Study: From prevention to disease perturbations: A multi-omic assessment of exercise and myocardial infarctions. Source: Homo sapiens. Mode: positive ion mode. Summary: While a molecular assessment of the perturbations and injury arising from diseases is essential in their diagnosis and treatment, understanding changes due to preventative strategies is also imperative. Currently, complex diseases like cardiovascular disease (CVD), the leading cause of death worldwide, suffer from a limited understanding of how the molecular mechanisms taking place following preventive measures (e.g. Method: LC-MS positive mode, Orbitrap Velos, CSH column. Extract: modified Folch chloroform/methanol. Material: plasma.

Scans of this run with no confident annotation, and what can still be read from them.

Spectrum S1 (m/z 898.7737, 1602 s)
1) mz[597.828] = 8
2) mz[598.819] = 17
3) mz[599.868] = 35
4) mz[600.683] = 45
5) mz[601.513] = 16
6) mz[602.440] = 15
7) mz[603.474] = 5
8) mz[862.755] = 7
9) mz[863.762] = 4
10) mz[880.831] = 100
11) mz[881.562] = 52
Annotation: The ion is C57H102NO6+. The selected precursor is its M+2 isotope peak.

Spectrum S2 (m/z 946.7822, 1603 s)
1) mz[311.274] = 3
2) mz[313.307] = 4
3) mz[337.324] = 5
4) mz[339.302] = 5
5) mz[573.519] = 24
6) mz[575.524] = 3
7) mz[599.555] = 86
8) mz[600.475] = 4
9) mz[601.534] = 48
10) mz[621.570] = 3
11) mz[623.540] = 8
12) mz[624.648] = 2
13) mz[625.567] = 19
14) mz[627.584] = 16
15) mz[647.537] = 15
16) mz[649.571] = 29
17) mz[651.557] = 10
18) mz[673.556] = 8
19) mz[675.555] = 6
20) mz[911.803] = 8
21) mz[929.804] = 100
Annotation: Ion formula probably C61H104NO6+. Class: Glycerolipids. (p = 0.80).
Assigned peaks: 599.555: C44H71+ | 601.534: C43H69O+ | 623.540: C42H71O3+ | 627.584: C46H75+ | 647.537: C44H71O3+ | 651.557: C40H75O6+ | 673.556: C46H73O3+ | 675.555: C42H75O6+

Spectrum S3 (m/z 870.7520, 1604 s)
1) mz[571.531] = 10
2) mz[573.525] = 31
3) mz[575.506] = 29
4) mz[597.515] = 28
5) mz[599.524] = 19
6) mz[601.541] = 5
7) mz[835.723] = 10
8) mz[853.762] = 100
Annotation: Ion formula probably C55H100NO6+.

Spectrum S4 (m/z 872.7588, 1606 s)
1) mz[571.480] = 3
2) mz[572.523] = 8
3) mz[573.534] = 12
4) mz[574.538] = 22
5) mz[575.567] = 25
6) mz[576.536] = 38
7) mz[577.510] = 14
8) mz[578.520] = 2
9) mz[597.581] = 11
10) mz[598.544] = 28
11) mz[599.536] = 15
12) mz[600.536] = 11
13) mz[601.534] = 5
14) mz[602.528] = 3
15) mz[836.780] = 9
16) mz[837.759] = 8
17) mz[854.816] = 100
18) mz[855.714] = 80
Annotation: Ion formula probably C55H100NO6+. The selected precursor is its M+2 isotope peak.

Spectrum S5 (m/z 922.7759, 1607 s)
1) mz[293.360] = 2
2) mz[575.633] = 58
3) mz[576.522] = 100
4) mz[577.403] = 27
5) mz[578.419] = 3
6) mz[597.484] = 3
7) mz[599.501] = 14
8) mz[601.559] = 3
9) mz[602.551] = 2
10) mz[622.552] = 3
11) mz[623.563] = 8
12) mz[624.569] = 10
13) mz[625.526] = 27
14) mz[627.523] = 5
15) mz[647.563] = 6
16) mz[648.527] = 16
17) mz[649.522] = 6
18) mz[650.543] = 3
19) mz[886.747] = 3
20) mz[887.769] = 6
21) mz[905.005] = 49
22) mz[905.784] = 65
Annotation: The ion is C59H102NO6+. The selected precursor is its M+2 isotope peak.

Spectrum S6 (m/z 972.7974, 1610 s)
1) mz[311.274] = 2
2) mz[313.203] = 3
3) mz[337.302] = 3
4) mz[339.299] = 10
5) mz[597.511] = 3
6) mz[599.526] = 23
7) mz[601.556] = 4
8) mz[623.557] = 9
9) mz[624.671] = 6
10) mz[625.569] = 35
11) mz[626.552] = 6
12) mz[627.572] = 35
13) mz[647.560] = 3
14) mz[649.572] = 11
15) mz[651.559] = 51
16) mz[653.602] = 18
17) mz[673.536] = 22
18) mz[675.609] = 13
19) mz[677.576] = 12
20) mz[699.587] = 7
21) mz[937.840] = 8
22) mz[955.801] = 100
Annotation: Ion formula probably C63H106NO6+. Class: Glycerolipids. (p = 0.80).
Assigned peaks: 623.557: C46H71+ | 625.569: C46H73+ | 626.552: C41H72NO3+ | 627.572: C42H75O3+ | 649.572: C48H73+ | 651.559: C43H73NO3+• | 653.602: C48H77+ | 675.609: C47H79O2+ | 677.576: C45H75NO3+• | 955.801: C63H105NO5+•

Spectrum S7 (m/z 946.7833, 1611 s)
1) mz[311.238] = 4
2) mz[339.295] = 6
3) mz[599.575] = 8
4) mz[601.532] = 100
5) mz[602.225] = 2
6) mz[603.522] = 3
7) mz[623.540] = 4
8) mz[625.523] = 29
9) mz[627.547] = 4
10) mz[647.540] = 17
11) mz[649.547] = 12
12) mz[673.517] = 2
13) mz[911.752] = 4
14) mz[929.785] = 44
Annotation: Ion formula probably C61H104NO6+. Class: Glycerolipids. (p = 0.90).
Assigned peaks: 599.575: C41H75O2+ | 601.532: C43H69O+ | 625.523: C44H67NO+• | 647.540: C44H71O3+ | 929.785: C61H103NO5+•

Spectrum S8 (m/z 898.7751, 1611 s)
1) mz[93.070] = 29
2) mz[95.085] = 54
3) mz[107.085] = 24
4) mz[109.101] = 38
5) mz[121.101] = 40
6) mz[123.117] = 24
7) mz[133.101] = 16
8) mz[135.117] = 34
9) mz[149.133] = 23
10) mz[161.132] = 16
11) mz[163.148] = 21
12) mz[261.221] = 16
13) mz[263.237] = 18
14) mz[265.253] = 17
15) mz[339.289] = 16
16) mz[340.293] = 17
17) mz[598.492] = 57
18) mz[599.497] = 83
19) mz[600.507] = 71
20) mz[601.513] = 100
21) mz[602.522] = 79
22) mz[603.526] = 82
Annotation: The ion is C57H102NO6+. The selected precursor is its M+2 isotope peak.

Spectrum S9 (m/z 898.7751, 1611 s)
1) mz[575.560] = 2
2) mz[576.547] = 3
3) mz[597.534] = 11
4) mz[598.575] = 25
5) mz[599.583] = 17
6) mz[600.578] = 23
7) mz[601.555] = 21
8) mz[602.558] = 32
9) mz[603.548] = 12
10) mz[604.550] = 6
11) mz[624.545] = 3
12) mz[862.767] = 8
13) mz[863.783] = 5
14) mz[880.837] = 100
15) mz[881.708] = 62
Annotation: Ion formula probably C57H102NO6+. The selected precursor is its M+2 isotope peak.

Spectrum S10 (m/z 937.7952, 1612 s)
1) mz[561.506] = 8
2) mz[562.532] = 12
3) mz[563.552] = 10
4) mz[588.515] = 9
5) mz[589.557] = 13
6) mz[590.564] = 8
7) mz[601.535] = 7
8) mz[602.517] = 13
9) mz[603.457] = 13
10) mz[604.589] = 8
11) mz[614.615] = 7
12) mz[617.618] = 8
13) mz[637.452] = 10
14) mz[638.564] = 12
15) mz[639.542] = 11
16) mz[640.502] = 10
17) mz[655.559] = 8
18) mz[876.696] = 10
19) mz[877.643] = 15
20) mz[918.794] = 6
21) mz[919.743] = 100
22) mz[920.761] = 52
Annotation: Ion formula probably C59H105N2O6+. This ion alone may not settle the call.

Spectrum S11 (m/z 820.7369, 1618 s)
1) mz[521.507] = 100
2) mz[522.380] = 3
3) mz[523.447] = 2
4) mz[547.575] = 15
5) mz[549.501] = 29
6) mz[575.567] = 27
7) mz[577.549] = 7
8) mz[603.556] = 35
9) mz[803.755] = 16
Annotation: Ion formula probably C51H98NO6+. Much of the strong signal is not assigned to this ion.

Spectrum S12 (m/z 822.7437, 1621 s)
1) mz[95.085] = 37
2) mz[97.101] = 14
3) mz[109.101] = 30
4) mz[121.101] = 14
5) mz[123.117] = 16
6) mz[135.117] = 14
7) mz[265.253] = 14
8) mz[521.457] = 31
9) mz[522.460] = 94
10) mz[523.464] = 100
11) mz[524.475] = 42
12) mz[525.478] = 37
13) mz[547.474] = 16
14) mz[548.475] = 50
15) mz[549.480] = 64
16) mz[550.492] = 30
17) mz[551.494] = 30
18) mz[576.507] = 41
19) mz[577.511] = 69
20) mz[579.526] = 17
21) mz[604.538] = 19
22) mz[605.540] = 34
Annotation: The ion is C51H98NO6+. The selected precursor is its M+2 isotope peak.

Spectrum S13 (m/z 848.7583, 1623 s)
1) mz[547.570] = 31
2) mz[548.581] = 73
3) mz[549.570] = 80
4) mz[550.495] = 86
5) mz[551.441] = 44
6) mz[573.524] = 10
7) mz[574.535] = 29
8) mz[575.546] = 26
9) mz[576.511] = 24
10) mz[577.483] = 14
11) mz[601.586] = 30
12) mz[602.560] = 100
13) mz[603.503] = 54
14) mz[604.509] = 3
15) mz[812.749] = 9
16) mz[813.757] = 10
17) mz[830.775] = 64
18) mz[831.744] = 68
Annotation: Ion formula probably C53H100NO6+. The selected precursor is its M+2 isotope peak.

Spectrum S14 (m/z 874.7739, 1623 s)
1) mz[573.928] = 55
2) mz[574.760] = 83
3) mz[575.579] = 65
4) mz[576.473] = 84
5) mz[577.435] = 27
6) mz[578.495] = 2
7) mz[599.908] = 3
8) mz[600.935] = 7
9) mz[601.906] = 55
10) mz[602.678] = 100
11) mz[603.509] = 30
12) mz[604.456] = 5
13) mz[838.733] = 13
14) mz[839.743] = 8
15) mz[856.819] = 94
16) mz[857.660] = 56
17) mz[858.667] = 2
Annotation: Ion formula probably C55H102NO6+. The selected precursor is its M+2 isotope peak.

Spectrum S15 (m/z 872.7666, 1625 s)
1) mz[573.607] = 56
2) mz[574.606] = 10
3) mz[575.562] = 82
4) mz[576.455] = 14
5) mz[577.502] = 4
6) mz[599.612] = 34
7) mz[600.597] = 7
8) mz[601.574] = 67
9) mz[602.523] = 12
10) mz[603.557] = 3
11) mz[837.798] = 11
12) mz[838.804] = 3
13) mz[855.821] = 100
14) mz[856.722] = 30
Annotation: The ion is C55H102NO6+. This scan alone may not settle the call.

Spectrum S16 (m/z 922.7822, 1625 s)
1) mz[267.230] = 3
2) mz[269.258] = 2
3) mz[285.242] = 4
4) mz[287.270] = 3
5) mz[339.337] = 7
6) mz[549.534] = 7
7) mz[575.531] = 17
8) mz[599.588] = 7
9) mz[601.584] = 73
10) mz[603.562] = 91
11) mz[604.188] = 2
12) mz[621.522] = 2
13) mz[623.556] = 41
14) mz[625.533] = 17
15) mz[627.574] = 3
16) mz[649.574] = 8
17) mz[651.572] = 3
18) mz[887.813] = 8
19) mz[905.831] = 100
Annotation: Ion formula probably C59H104NO6+.

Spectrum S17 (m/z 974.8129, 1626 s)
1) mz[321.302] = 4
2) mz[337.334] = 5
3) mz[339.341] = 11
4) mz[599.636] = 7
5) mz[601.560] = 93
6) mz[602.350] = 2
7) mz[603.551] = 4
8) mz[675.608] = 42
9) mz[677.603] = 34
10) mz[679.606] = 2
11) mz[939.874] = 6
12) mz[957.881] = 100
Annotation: Ion formula probably C63H108NO6+.

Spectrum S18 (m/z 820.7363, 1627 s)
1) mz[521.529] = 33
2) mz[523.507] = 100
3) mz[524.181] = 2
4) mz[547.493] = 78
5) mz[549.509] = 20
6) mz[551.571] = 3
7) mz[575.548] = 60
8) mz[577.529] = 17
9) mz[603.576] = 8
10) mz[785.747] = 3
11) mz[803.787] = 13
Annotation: Ion formula probably C51H98NO6+. (p = 0.64).
Assigned peaks: 521.529: C35H69O2+ | 523.507: C34H67O3+ | 547.493: C32H67O6+

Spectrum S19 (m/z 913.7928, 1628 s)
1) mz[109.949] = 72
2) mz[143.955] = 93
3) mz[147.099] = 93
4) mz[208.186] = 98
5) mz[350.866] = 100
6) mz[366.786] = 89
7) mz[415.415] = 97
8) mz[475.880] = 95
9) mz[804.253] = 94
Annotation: Ion formula probably C57H105N2O6+. This ion alone may not settle the call.

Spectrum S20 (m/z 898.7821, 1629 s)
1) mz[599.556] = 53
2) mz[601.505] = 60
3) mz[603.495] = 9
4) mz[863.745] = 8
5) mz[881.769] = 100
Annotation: Ion formula probably C57H104NO6+.

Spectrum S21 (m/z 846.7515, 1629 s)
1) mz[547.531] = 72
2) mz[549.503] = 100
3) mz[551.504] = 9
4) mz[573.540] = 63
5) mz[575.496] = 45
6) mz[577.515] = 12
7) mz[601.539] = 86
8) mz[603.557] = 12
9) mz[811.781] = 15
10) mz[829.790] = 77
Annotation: The ion is C53H100NO6+.

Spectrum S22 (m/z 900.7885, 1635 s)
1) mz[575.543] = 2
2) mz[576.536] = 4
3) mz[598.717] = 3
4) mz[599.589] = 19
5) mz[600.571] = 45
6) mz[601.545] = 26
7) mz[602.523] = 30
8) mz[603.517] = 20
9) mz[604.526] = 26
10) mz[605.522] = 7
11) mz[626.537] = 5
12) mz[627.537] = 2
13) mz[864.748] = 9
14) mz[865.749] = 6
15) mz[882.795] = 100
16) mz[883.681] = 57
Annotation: Ion formula probably C57H104NO6+. The selected precursor is its M+2 isotope peak.
